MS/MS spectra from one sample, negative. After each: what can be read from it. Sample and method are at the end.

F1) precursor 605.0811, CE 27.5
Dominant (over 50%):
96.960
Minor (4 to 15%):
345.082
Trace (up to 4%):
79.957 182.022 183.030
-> Likely inorganic or metal-containing ion. Estimated probability 0.65.

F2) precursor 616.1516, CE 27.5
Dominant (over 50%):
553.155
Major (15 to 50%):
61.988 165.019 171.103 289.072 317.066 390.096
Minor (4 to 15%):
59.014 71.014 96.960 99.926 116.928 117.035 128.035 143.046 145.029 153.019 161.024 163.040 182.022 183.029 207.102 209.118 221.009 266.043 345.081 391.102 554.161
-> By mass alone: 171.103 C9H15O3-, 71.014 C3H3O2-, 59.014 C2H3O2-.

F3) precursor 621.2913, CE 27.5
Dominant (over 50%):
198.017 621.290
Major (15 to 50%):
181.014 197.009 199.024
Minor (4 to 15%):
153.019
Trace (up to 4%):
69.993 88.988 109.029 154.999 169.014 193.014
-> Formula candidates: C32H45O12- (score 0.84, explains 92%). The first would be C32H46O12 as [M-H]-. Assuming C32H45O12-: main product ions: 199.024 C8H7O6-, 197.009 C8H5O6-, 181.014 C8H5O5-, 153.019 C7H5O4-.

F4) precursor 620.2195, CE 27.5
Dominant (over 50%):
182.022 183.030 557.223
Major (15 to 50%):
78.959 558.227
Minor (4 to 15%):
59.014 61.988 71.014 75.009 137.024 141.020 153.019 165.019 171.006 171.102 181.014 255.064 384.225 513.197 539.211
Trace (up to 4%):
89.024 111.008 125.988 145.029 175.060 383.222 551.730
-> By mass alone: 141.020 C6H5O4-, 71.014 C3H3O2-, 59.014 C2H3O2-.

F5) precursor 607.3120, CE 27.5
Dominant (over 50%):
182.022 [C8H6O5-•] 183.030 [C8H7O5-] 607.312 [precursor]
Minor (4 to 15%):
137.024 [C7H5O3-] 141.019 [C6H5O4-] 153.019 [C7H5O4-] 165.019 [C8H5O4-] 181.014 [C8H5O5-]
Trace (up to 4%):
83.014 110.001 111.009 121.029 139.004 165.991 184.033
-> Tentative composition C32H47O11-. Estimated probability 0.68.

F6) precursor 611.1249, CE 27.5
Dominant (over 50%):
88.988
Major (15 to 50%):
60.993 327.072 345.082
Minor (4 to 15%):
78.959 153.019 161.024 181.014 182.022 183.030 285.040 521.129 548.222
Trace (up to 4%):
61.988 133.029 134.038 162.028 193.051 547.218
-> Formula candidates: C26H27O17- (score 0.72, explains 83%); C19H32O20P- (score 0.23, explains 87%). The first would be C26H28O17 as [M-H]-. Assuming C26H27O17-: fragment formulas: 521.129 C24H25O13-, 345.082 C14H17O10-, 327.072 C14H15O9-, 285.040 C15H9O6-, 183.030 C8H7O5-, 181.014 C8H5O5-, 161.024 C9H5O3-, 153.019 C7H5O4-, 88.988 C2HO4-, 60.993 CHO3-.

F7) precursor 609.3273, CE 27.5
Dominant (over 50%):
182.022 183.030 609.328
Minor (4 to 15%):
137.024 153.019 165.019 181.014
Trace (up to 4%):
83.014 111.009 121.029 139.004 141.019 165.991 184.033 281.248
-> Formula candidates: C32H49O11- (score 0.81, explains 94%). The first would be C32H50O11 as [M-H]-. Assuming C32H49O11-: peaks explained: 183.030 C8H7O5-, 181.014 C8H5O5-, 165.019 C8H5O4-, 153.019 C7H5O4-, 137.024 C7H5O3-.

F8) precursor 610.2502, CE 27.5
Dominant (over 50%):
610.250 [precursor]
Minor (4 to 15%):
61.988 83.014 [C4H3O2-] 204.139 [C13H18NO-] 208.134 [C12H18NO2-] 246.150 [C15H20NO2-] 264.160 [C15H22NO3-] 568.238
Trace (up to 4%):
59.014 [C2H3O2-] 71.014 [C3H3O2-] 81.034 [C5H5O-] 89.024 [C3H5O3-] 101.024 [C4H5O3-] 125.024 [C6H5O3-] 164.145 [C11H18N-] 190.124 [C12H16NO-] 228.139 [C15H18NO-] 244.170 253.093 [C9H17O8-] 270.150 [C17H20NO2-] 288.160 [C17H22NO3-] 290.140 [C16H20NO4-] 312.161 [C19H22NO3-] 314.140 [C18H20NO4-] 330.171 [C19H24NO4-] 332.150 [C18H22NO5-] 356.150 [C20H22NO5-] 374.161 [C20H24NO6-]
-> Tentative composition C29H40NO13-. Estimated probability 0.59.

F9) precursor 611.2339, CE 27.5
Dominant (over 50%):
611.234 [precursor]
Minor (4 to 15%):
59.014 [C2H3O2-] 61.988 71.014 [C3H3O2-] 83.014 [C4H3O2-] 85.030 [C4H5O2-] 95.050 [C6H7O-] 101.025 [C4H5O3-] 125.025 [C6H5O3-] 203.144 [C14H19O-] 247.134 [C15H19O3-] 259.060 287.056 [C15H11O6-]
Trace (up to 4%):
88.988 [C2HO4-] 89.024 [C3H5O3-] 113.025 [C5H5O3-] 121.066 [C8H9O-] 137.024 [C7H5O3-] 145.029 [C9H5O2-] 161.024 [C9H5O3-] 187.040 [C11H7O3-] 253.093 [C9H17O8-] 271.133 289.144 [C17H21O4-] 313.146 [C19H21O4-] 315.125 [C18H19O5-] 331.154 521.131
-> Tentative composition C29H39O14-. Estimated probability 0.83.

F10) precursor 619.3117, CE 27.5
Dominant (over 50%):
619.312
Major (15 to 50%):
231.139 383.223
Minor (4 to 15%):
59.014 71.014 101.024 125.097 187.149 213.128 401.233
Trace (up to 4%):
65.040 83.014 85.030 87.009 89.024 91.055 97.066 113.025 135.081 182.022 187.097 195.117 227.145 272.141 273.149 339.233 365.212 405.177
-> Formula candidates: C33H47O11- (score 0.67, explains 97%). The first would be C33H48O11 as [M-H]-. Assuming C33H47O11-: assigned ions: 405.177 C18H29O10-, 401.233 C24H33O5-, 383.223 C24H31O4-, 365.212 C24H29O3-, 339.233 C23H31O2-, 273.149 C17H21O3-, 231.139 C15H19O2-, 227.145 C16H19O-, 213.128 C15H17O-, 187.149 C14H19-, 187.097 C9H15O4-, 135.081 C9H11O-, 125.097 C8H13O-, 113.025 C5H5O3-, 101.024 C4H5O3-, 97.066 C6H9O-, 91.055 C7H7-, 89.024 C3H5O3-, 87.009 C3H3O3-, 85.030 C4H5O2-, 83.014 C4H3O2-, 71.014 C3H3O2-, 65.040 C5H5-, 59.014 C2H3O2-.

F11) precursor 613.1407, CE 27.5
Dominant (over 50%):
523.145 [C24H27O13- (C2H2O4 lost)]
Major (15 to 50%):
61.988 259.061 [C14H11O5-] 287.056 [C15H11O6-] 360.085 [C18H16O8-•]
Minor (4 to 15%):
88.988 [C2HO4-] 161.024 [C9H5O3-] 165.019 [C8H5O4-] 182.022 183.030 [C8H7O5-] 266.042 329.066 [C17H13O7-] 361.093 [C18H17O8-] 429.103 [C18H21O12- (C8H8O5 lost)] 524.153
Trace (up to 4%):
93.034 125.024 153.019 167.035 181.014 185.118 195.029 235.024 243.029 259.034 273.077 288.060 345.083
-> Tentative composition C26H29O17-. Estimated probability 0.70.

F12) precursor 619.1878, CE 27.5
Dominant (over 50%):
443.155 [C20H27O11- (C6H8O6 lost)]
Major (15 to 50%):
87.009 [C3H3O3-] 115.004 [C4H3O4-] 175.025 [C6H7O6-] 208.037 [C10H8O5-•] 209.045 [C10H9O5-] 371.098 [C16H19O10-]
Minor (4 to 15%):
59.014 [C2H3O2-] 71.014 [C3H3O2-] 137.024 [C7H5O3-] 165.020 [C8H5O4-] 167.035 [C8H7O4-] 181.051 [C9H9O4-] 195.030 [C9H7O5-] 262.084 280.095 444.158
Trace (up to 4%):
61.988 152.048 179.035 182.022 184.038 233.045 263.092 425.144
-> Tentative composition C26H35O17-. Estimated probability 0.83.

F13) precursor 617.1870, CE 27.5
Dominant (over 50%):
351.124 [C21H19O5-] 555.187 [C29H31O11- (CH2O3 lost)] 573.198 [C29H33O12- (CO2 lost)]
Major (15 to 50%):
171.103 [C9H15O3-] 209.118 [C12H17O3-] 281.046 [C16H9O5-] 293.046 [C17H9O5-] 294.053 [C17H10O5-•]
Minor (4 to 15%):
197.119 [C11H17O3-] 227.129 [C12H19O4-] 253.051 [C15H9O4-] 254.058 265.050 [C16H9O4-] 266.058 282.053 [C16H10O5-•] 291.066 [C18H11O4-] 307.134 [C20H19O3-] 323.128 [C20H19O4-] 333.113 [C21H17O4-] 352.127 485.107 556.191 574.201
Trace (up to 4%):
238.063 250.064 253.091 307.062 531.188
-> Tentative composition C30H33O14-. Estimated probability 0.59.

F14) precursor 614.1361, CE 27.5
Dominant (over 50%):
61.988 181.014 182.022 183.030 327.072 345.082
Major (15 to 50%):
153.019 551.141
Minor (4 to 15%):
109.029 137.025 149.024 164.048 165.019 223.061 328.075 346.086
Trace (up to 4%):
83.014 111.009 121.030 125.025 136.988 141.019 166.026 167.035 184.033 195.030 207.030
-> Formula candidates: C25H28NO17- (score 0.88, explains 98%). Assuming C25H28NO17-: assigned ions: 345.082 C14H17O10-, 327.072 C14H15O9-, 223.061 C11H11O5-, 183.030 C8H7O5-, 181.014 C8H5O5-, 165.019 C8H5O4-, 153.019 C7H5O4-, 149.024 C8H5O3-, 137.025 C7H5O3-, 109.029 C6H5O2-.

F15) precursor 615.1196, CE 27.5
Dominant (over 50%):
182.022 [C8H6O5-•] 183.030 [C8H7O5-] 345.082 [C14H17O10-]
Major (15 to 50%):
61.988 88.988 [C2HO4-] 135.045 [C8H7O2-] 181.014 [C8H5O5-] 327.071 525.125 [C23H25O14- (C2H2O4 lost)]
Minor (4 to 15%):
59.014 [C2H3O2-] 60.993 [CHO3-] 83.014 [C4H3O2-] 137.024 [C7H5O3-] 143.046 153.019 [C7H5O4-] 301.034 346.087 387.093 [C16H19O11-] 507.114 [C23H23O13- (C2H4O5 lost)] 526.125
Trace (up to 4%):
74.025 99.009 111.009 125.024 128.035 161.024 181.028 195.029
-> Tentative composition C25H27O18-. Estimated probability 0.51.

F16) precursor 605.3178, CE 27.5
Dominant (over 50%):
443.155
Major (15 to 50%):
182.022 [C8H6O5-•] 183.030 [C8H7O5-] 209.082 [C11H13O4-] 237.077 [C12H13O5-] 280.095 [C14H16O6-•] 309.207 [C18H29O4-]
Minor (4 to 15%):
59.014 [C2H3O2-] 61.988 153.020 [C7H5O4-] 181.014 [C8H5O5-] 209.047 [C10H9O5-] 237.042 [C11H9O6-] 252.100 253.093 [C9H17O8-] 281.102 291.196 [C18H27O3-] 328.075 345.083 [C14H17O10-] 346.085 444.159 542.231
Trace (up to 4%):
137.024 165.019 184.033 197.118 236.069 327.071
-> Tentative composition C29H49O13-. Estimated probability 0.59.

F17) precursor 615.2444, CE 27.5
Dominant (over 50%):
182.022 [C8H6O5-•] 183.030 [C8H7O5-] 615.243 [precursor]
Minor (4 to 15%):
83.014 [C4H3O2-] 111.009 [C5H3O3-] 137.025 [C7H5O3-] 139.003 141.019 [C6H5O4-] 153.019 [C7H5O4-] 165.019 [C8H5O4-] 181.014 [C8H5O5-]
Trace (up to 4%):
61.988 69.034 97.029 99.009 110.001 117.071 121.029 140.011 165.990 166.998 184.033 186.016 195.029 327.072
-> Tentative composition C32H39O12-. Estimated probability 0.83.

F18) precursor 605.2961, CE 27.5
Dominant (over 50%):
182.022 [C8H6O5-•] 183.030 [C8H7O5-] 605.296 [precursor]
Minor (4 to 15%):
137.024 [C7H5O3-] 141.019 [C6H5O4-] 153.019 [C7H5O4-] 165.019 [C8H5O4-] 181.014 [C8H5O5-]
Trace (up to 4%):
83.014 99.009 110.001 111.009 121.029 139.004 165.991 166.999 184.033
-> Tentative composition C32H45O11-. Estimated probability 0.59.

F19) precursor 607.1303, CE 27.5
Dominant (over 50%):
285.040 [C15H9O6-] 461.072 [C21H17O12- (C6H10O4 lost)]
Minor (4 to 15%):
59.014 [C2H3O2-] 71.014 [C3H3O2-] 85.029 [C4H5O2-] 113.024 [C5H5O3-] 175.025 [C6H7O6-] 229.050 [C13H9O4-] 257.045 [C14H9O5-] 286.044 462.077
Trace (up to 4%):
95.014 99.009 145.030 151.003 185.060 187.040 213.055 227.035
-> [M-H]- of C27H28O16; a weak lead is Kaempferol 3-rhamnoside-7-galacturonide, CC1OC(Oc2c(-c3ccc(O)cc3)oc3cc(OC4OC(C(=O)O)C(O)C(O)C4O)cc(O)c3c2=O)C(O)C(O)C1O or something close to it. Likely class: Flavonoids. Estimated probability 0.52.
Candidates for C27H28O16 [M-H]-, with the chance of each: Kaempferol 3-rhamnoside-7-galacturonide, CC1OC(Oc2c(-c3ccc(O)cc3)oc3cc(OC4OC(C(=O)O)C(O)C(O)C4O)cc(O)c3c2=O)C(O)C(O)C1O, p=0.12; CC1OC(Oc2cc(O)c3c(=O)c(OC4OC(C(=O)O)C(O)C(O)C4O)c(-c4ccc(O)cc4)oc3c2)C(O)C(O)C1O (in silico), p=0.06; other, p=0.82

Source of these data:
Species named by the depositors: Pleuropterus multiflorus
Acquired on: Q Exactive
Project: Reference metabolome of Pleuropterus multiflorus, several tissues, redundant spectra removed
